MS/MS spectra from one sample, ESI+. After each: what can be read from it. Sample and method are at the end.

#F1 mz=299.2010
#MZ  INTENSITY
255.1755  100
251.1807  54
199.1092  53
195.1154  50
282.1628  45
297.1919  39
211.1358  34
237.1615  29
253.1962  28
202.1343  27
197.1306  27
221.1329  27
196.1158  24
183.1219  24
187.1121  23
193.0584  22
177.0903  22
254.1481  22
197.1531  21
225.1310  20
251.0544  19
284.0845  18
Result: Tentative composition C20H27O2+. This scan alone may not settle the call. Some main peaks are unassigned, so the spectrum may be mixed. RT 290 s.

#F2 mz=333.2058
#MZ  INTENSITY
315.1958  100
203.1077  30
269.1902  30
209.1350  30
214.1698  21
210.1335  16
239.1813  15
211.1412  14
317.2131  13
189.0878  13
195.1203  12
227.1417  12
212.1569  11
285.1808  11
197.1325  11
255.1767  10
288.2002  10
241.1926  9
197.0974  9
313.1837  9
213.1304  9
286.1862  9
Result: [M+H]+ of C20H28O4; best candidate, uncertain: Marrubiin, CC1CC2OC(=O)C3(C)CCCC(C)(C23)C1(O)CCc1ccoc1. RT 296 s.

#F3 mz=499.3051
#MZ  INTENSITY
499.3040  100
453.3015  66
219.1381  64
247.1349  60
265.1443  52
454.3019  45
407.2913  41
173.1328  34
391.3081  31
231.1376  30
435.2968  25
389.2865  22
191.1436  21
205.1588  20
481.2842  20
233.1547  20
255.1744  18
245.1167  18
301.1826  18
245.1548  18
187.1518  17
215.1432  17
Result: Ion formula C30H43O6+; adduct and structure open. RT 317 s.

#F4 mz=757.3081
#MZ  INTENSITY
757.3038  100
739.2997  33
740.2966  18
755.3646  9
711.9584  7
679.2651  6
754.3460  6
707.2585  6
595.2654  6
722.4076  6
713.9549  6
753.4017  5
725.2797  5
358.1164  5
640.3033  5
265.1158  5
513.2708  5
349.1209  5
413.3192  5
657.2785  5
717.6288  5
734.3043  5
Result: Mass differences fit H2O to 739.2997, CH4O to 725.2797. Formula: undetermined. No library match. RT 326 s.

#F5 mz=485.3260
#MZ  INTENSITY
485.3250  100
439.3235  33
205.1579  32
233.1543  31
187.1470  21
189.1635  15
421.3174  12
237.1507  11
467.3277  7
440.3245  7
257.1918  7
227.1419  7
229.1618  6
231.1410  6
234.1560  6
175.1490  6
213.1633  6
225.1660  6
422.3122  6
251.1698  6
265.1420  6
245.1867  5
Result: C30H45O5+; most likely C30H44O5 as [M+H]+. No structure assigned. RT 323 s.

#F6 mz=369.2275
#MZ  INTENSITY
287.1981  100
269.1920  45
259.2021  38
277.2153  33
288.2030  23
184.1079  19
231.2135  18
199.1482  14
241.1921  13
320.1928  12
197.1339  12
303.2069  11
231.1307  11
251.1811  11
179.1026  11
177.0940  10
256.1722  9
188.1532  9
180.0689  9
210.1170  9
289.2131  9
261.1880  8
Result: Tentative composition C20H33O6+. This scan alone may not settle the call. RT 284 s.

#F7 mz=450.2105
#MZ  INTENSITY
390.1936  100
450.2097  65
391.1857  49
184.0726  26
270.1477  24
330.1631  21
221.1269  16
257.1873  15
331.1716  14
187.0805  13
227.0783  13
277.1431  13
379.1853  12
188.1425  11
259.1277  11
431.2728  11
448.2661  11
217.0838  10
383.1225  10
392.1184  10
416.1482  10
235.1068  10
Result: Mass differences fit C6H12O6 to 270.1477. Formula: undetermined. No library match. RT 325 s.

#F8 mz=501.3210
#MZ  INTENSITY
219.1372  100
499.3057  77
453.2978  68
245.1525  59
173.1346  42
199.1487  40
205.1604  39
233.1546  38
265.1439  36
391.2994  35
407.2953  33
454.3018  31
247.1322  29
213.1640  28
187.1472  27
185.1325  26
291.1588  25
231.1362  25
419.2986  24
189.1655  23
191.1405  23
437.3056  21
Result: Ion formula C30H45O6+; adduct and structure open. This scan alone may not settle the call. Confidence 0.92. RT 316 s.
Peak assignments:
  185.1325 C14H17+
  187.1472 C14H19+
  199.1487 C15H19+
  213.1640 C16H21+
  219.1372 C14H19O2+
  245.1525 C16H21O2+
  247.1322 C15H19O3+
  265.1439 C15H21O4+
  291.1588 C17H23O4+
  391.2994 C28H39O+
  407.2953 C28H39O2+ (loss of C2H6O4)
  437.3056 C29H41O3+ (loss of CH2O2 + H2O)
  453.2978 C29H41O4+ (loss of CH4O2)

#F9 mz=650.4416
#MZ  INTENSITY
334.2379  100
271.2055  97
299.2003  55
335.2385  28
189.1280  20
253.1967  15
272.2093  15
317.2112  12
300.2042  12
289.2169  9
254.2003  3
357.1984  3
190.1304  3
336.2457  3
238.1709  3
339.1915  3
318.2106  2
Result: Tentative composition C40H60NO6+. This scan alone may not settle the call. Confidence 0.80. RT 331 s.
Peak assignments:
  189.1280 C13H17O+
  271.2055 C19H27O+
  289.2169 C19H29O2+
  299.2003 C20H27O2+
  317.2112 C20H29O3+
  334.2379 C20H32NO3+

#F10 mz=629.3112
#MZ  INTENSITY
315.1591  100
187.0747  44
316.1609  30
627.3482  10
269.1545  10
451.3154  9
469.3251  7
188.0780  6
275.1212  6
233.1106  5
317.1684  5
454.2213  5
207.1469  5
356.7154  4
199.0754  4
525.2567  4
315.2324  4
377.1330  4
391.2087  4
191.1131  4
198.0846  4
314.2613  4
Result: Tentative composition C38H45O8+. This ion alone may not settle the call. Confidence 0.69. RT 300 s.
Peak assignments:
  187.0747 C12H11O2+
  199.0754 C13H11O2+
  269.1545 C18H21O2+
  315.1591 C19H23O4+
  315.2324 C21H31O2+

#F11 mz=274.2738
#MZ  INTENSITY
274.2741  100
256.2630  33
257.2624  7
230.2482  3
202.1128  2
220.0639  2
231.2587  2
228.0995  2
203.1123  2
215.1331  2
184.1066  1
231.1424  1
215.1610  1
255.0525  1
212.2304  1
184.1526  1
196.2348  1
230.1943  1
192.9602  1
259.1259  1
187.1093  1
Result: C16H36NO2+; most likely C16H35NO2 as [M+H]+. No structure assigned. This scan alone may not settle the call. Confidence 0.83. RT 318 s.
Peak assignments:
  230.2482 C14H32NO+ (loss of C2H4O)
  256.2630 C16H34NO+ (loss of H2O)
  274.2741 precursor
Candidates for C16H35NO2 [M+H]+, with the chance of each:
  Lauryldiethanolamine, CCCCCCCCCCCCN(CCO)CCO 0.16
  other 0.84

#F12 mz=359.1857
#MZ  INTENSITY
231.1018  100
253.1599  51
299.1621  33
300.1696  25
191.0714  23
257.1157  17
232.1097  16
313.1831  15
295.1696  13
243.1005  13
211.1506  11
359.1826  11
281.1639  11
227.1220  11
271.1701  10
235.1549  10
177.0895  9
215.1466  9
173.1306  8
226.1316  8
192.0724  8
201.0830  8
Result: Ion formula C21H27O5+; adduct and structure open. RT 333 s.

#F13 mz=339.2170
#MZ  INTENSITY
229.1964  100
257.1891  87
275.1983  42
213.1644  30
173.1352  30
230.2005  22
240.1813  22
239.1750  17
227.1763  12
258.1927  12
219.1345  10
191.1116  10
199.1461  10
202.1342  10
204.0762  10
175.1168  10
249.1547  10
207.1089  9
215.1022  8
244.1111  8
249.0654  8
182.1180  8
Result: Tentative composition C19H31O5+. RT 295 s.

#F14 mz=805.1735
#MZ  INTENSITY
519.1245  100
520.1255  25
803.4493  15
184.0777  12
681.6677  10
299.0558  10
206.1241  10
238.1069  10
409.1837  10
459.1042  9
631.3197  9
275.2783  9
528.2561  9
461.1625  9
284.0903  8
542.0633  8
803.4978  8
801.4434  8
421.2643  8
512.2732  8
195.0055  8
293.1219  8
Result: Tentative composition C41H34NaO16+. This scan alone may not settle the call. Confidence 0.80. RT 318 s.
Peak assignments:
  299.0558 C16H11O6+
  459.1042 C24H20NaO8+

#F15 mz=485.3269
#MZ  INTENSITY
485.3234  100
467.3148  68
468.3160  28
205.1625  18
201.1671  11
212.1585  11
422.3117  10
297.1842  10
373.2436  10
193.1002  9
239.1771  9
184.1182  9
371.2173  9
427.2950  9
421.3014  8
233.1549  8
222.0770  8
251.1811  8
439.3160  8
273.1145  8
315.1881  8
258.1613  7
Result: Tentative composition C30H45O5+. RT 270 s.

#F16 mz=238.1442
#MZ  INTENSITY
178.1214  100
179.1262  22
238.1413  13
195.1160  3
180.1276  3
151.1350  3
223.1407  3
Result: Ion formula C13H20NO3+; adduct and structure open. This scan alone may not settle the call. RT 294 s.

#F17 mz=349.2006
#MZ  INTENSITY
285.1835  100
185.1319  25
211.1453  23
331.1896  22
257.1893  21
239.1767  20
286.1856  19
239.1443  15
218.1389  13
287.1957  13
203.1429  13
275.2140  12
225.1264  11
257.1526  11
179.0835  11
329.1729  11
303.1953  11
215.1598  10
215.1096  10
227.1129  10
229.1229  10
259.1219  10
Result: C20H29O5+; most likely C20H28O5 as [M+H]+. No structure assigned. Confidence 0.81. RT 304 s.
Peak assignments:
  185.1319 C14H17+
  203.1429 C14H19O+
  229.1229 C15H17O2+
  257.1526 C17H21O2+ (loss of C3H8O3)
  257.1893 C18H25O+ (loss of C2H4O4)
  285.1835 C19H25O2+ (loss of CH2O2 + H2O)
  303.1953 C19H27O3+ (loss of CH2O2)
  331.1896 C20H27O4+ (loss of H2O)

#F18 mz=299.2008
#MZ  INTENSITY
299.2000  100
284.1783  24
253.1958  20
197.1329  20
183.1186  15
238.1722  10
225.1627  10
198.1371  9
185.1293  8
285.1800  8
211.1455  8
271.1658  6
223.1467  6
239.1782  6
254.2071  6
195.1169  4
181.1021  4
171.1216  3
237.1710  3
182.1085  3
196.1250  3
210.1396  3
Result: Ion formula C20H27O2+; adduct and structure open. RT 330 s.

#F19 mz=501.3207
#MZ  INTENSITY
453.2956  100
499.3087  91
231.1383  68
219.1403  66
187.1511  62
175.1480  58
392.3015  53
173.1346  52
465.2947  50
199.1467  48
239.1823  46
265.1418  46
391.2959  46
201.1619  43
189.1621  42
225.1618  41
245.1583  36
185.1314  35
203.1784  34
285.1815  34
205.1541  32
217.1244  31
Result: Ion formula C30H45O6+; adduct and structure open. RT 316 s.

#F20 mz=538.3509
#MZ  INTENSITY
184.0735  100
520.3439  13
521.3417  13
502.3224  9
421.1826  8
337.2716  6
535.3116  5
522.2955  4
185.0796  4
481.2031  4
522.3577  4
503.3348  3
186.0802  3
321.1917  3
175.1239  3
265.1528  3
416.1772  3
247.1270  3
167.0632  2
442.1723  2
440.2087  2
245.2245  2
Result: C26H53NO8P+; most likely C26H52NO8P as [M+H]+. No structure assigned. Confidence 0.82. RT 333 s.
Peak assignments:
  184.0735 C5H15NO4P+

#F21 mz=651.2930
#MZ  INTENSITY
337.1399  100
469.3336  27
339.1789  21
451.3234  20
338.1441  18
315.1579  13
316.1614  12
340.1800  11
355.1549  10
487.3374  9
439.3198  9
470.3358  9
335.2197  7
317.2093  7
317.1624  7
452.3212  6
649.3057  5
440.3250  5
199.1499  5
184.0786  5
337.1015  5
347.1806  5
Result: Tentative composition C38H44NaO8+. This scan alone may not settle the call. Confidence 0.78. RT 299 s.
Peak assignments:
  335.2197 C18H32NaO4+
  337.1399 C19H22NaO4+
  340.1800 C23H25NaO+•
  347.1806 C27H23+
  355.1549 C21H23O5+

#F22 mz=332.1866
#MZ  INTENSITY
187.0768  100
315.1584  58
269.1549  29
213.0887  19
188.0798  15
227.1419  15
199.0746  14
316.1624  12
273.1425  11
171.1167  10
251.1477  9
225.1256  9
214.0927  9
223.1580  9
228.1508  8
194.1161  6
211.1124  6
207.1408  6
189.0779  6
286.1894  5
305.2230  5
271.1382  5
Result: C19H26NO4+; most likely C19H22O4 as [M+NH4]+. No structure assigned. RT 300 s.

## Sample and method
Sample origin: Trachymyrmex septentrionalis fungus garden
Acquired on: maXis
Study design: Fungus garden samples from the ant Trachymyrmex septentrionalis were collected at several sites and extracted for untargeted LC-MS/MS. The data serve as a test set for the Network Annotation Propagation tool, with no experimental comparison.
Method: C18 reversed phase, ESI, maXis Q-TOF
Extract: dichloromethane/methanol
Material: fungus garden
Study: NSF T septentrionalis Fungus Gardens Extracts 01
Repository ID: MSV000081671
